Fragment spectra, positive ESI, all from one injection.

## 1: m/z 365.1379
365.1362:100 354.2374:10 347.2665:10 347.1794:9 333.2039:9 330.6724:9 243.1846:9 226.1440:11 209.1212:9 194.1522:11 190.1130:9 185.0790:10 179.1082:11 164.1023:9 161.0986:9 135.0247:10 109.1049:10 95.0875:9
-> Ion formula probably C20H22NaO5+. This ion alone may not settle the call. RT 5.0 min.

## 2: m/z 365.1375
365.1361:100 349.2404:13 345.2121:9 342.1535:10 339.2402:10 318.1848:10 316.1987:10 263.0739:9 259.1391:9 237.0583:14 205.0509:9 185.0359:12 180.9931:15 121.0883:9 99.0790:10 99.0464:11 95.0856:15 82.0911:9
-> Ion formula probably C20H22NaO5+. This ion alone may not settle the call. RT 4.7 min.

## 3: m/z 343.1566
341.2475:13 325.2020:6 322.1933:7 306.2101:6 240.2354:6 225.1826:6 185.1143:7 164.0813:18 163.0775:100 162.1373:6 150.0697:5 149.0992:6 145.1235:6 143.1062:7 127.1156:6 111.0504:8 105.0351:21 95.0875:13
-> Tentatively Di(propylene glycol) dibenzoate, CC(COCC(C)OC(=O)c1ccccc1)OC(=O)c1ccccc1 (C20H22O5, [M+H]+). (p = 0.54). RT 5.0 min.
Annotated peaks: m/z 95.0875 C7H11+; m/z 105.0351 C7H5O+; m/z 143.1062 C8H15O2+; m/z 145.1235 C8H17O2+ (loss of C12H6O3); m/z 163.0775 C10H11O2+ (loss of C10H12O3)
Chance of each structure for C20H22O5 [M+H]+: Di(propylene glycol) dibenzoate, CC(COCC(C)OC(=O)c1ccccc1)OC(=O)c1ccccc1 (54%); 2-(2-benzoyloxypropoxy)propyl benzoate, CC(COC(=O)c1ccccc1)OCC(C)OC(=O)c1ccccc1 (6%); 3-(3-benzoyloxypropoxy)propyl benzoate, O=C(OCCCOCCCOC(=O)c1ccccc1)c1ccccc1 (6%); something else (34%)

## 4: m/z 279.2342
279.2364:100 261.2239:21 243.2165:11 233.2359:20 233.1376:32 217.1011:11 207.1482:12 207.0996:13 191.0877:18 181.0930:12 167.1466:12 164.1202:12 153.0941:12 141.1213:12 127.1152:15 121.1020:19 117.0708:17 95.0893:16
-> Ion formula probably C18H31O2+. RT 4.9 min.

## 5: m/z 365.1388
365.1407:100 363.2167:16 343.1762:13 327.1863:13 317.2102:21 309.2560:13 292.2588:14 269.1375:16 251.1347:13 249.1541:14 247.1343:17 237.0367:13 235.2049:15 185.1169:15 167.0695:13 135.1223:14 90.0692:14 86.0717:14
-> The ion is C20H22NaO5+. This ion alone may not settle the call. Much of the strong signal is not assigned to this ion. RT 4.8 min.

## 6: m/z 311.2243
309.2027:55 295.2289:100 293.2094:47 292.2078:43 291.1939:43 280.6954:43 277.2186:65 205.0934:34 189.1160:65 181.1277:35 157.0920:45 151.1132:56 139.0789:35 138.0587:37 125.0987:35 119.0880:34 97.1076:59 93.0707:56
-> Ion formula probably C18H31O4+. RT 5.1 min.

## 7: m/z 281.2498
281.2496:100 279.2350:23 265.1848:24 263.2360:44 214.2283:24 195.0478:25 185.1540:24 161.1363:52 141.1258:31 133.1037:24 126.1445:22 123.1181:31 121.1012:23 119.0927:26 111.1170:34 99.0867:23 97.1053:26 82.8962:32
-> Ion formula probably C18H33O2+. Much of the strong signal is not assigned to this ion. RT 5.5 min.

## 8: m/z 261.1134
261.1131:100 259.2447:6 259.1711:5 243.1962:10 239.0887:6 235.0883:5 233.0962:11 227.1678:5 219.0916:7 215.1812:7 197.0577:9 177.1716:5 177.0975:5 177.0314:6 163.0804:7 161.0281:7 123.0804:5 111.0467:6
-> Ion formula probably C13H18NaO4+. This ion alone may not settle the call. RT 5.2 min.

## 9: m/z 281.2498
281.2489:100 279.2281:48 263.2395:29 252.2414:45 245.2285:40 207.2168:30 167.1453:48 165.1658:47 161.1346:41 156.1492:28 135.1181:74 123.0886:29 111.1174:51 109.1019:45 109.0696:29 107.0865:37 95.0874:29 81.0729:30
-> The ion is C18H33O2+. RT 5.6 min.

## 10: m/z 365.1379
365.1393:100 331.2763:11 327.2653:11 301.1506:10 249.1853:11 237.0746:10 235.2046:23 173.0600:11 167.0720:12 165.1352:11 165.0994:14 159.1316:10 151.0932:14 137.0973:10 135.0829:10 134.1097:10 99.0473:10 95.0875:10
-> The ion is C20H22NaO5+. This ion alone may not settle the call. RT 4.9 min.

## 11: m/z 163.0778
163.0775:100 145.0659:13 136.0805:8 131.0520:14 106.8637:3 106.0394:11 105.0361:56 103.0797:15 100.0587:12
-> The ion is C10H11O2+. A better scan would help confirm this. (p = 0.93). RT 4.5 min.
Annotated peaks: m/z 105.0361 C7H5O+ (loss of C3H6O); m/z 131.0520 C9H7O+ (loss of CH4O); m/z 145.0659 C10H9O+ (loss of H2O); m/z 163.0775 C10H11O2+ (precursor)
Chance of each structure for C10H10O2 [M+H]+: Allyl benzoate, C=CCOC(=O)c1ccccc1 (39%); Benzoylacetone, CC(=O)CC(=O)c1ccccc1 (14%); something else (47%)

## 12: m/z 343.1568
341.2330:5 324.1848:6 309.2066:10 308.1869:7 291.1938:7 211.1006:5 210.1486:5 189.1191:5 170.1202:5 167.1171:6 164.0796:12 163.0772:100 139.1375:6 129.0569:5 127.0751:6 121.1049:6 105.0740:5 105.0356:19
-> Tentatively Di(propylene glycol) dibenzoate, CC(COCC(C)OC(=O)c1ccccc1)OC(=O)c1ccccc1 (C20H22O5, [M+H]+). (p = 0.54). RT 4.5 min.
Annotated peaks: m/z 105.0356 C7H5O+; m/z 127.0751 C7H11O2+; m/z 129.0569 C6H9O3+; m/z 163.0772 C10H11O2+ (loss of C10H12O3)
Chance of each structure for C20H22O5 [M+H]+: Di(propylene glycol) dibenzoate, CC(COCC(C)OC(=O)c1ccccc1)OC(=O)c1ccccc1 (54%); 2-(2-benzoyloxypropoxy)propyl benzoate, CC(COC(=O)c1ccccc1)OCC(C)OC(=O)c1ccccc1 (7%); 3-(3-benzoyloxypropoxy)propyl benzoate, O=C(OCCCOCCCOC(=O)c1ccccc1)c1ccccc1 (5%); something else (34%)

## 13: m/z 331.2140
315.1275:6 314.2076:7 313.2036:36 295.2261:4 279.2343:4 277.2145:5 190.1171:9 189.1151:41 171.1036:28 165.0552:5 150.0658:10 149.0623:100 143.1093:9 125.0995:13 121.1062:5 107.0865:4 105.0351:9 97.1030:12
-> Ion formula probably C17H31O6+. (p = 0.70). RT 4.7 min.
Annotated peaks: m/z 97.1030 C7H13+; m/z 105.0351 C7H5O+; m/z 107.0865 C8H11+; m/z 143.1093 C8H15O2+ (loss of C9H16O4); m/z 149.0623 C9H9O2+ (loss of C8H22O4); m/z 165.0552 C9H9O3+ (loss of C8H22O3); m/z 171.1036 C9H15O3+ (loss of C8H16O3); m/z 189.1151 C9H17O4+ (loss of C8H14O2); m/z 313.2036 C17H29O5+ (loss of H2O)
Chance of each structure for C17H30O6 [M+H]+: O=C(O)CCCCCCCOC(=O)CCCCCCCC(=O)O (in silico) (10%); something else (90%)

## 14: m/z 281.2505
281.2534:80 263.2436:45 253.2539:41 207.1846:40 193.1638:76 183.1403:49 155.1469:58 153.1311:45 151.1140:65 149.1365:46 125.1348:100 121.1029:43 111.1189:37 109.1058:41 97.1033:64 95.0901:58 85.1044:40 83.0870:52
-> Neutral losses: CO to 253.2539. By mass alone: 125.1348 C9H17+, 121.1029 C9H13+, 111.1189 C8H15+, 97.1033 C7H13+, 83.0870 C6H11+. RT 5.6 min.

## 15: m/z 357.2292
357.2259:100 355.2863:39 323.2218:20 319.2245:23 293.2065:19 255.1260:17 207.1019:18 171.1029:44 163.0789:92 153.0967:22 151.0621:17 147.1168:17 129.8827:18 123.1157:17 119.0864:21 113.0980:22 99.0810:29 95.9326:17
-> Unknown. RT 5.2 min.

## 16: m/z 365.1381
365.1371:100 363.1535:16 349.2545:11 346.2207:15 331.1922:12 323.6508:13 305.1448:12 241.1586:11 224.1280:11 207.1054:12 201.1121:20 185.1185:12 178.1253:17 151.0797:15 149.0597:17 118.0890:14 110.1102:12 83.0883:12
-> Ion formula probably C20H22NaO5+. This ion alone may not settle the call. Much of the strong signal is not assigned to this ion. RT 4.7 min.

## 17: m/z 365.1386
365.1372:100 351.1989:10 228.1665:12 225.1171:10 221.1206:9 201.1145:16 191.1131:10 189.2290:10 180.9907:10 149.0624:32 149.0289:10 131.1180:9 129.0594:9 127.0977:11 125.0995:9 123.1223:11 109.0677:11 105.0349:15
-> Ion formula probably C20H22NaO5+. This ion alone may not settle the call. RT 4.7 min.

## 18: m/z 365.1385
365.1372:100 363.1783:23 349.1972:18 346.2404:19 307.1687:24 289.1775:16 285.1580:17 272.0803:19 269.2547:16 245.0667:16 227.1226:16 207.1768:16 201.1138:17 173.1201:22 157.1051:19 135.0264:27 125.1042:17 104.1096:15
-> The ion is C20H22NaO5+. This ion alone may not settle the call. Much of the strong signal is not assigned to this ion. RT 5.0 min.

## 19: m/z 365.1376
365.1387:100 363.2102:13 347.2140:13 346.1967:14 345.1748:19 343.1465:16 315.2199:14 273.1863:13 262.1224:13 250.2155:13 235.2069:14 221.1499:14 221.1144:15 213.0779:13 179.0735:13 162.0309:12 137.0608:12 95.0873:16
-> Ion formula probably C20H22NaO5+. This ion alone may not settle the call. Much of the strong signal is not assigned to this ion. RT 4.9 min.

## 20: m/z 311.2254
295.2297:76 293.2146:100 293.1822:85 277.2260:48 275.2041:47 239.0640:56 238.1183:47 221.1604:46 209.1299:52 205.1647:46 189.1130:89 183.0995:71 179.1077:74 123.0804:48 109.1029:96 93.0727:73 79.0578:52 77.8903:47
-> Ion formula probably C18H31O4+. Much of the strong signal is not assigned to this ion. RT 5.0 min.

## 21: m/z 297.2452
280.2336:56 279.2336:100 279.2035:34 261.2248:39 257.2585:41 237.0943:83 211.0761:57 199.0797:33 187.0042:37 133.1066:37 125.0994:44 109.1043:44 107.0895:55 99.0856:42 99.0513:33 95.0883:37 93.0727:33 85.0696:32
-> Ion formula probably C18H33O3+. Much of the strong signal is not assigned to this ion. RT 4.8 min.

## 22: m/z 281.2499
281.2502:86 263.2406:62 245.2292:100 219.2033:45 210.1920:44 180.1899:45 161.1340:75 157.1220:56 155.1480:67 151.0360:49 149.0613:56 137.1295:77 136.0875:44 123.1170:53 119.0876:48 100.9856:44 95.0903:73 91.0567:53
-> Ion formula probably C18H33O2+. Much of the strong signal is not assigned to this ion. RT 5.6 min.

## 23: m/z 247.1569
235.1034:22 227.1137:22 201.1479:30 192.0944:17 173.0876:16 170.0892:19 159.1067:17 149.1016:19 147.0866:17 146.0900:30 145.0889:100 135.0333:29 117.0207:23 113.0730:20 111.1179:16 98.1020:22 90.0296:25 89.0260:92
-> The ion is C12H23O5+. A better scan would help confirm this. Much of the strong signal is not assigned to this ion. RT 4.8 min.

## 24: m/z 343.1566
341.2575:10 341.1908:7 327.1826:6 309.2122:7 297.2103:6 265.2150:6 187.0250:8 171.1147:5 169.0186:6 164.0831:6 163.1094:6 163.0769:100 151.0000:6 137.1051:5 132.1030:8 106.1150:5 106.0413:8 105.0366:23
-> Tentatively Di(propylene glycol) dibenzoate, CC(COCC(C)OC(=O)c1ccccc1)OC(=O)c1ccccc1 (C20H22O5, [M+H]+). (p = 0.54). RT 5.0 min.
Annotated peaks: m/z 163.0769 C10H11O2+ (loss of C10H12O3)
Chance of each structure for C20H22O5 [M+H]+: Di(propylene glycol) dibenzoate, CC(COCC(C)OC(=O)c1ccccc1)OC(=O)c1ccccc1 (54%); 2-(2-benzoyloxypropoxy)propyl benzoate, CC(COC(=O)c1ccccc1)OCC(C)OC(=O)c1ccccc1 (7%); 3-(3-benzoyloxypropoxy)propyl benzoate, O=C(OCCCOCCCOC(=O)c1ccccc1)c1ccccc1 (5%); something else (34%)

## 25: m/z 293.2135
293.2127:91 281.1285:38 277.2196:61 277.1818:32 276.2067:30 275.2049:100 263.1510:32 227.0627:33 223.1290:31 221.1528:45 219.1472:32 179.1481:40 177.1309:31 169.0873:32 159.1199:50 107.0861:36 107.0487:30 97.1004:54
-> Ion formula probably C18H29O3+. RT 5.0 min.

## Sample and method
Sample origin: Homo sapiens
MS platform: maXis
Preparation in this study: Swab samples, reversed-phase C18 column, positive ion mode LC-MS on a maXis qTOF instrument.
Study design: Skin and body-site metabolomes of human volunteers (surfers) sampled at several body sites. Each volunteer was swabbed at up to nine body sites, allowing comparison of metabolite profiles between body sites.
Method: C18 column, positive mode, maXis
Material: skin swab, chest
Project: Surferbiome Morocco
MassIVE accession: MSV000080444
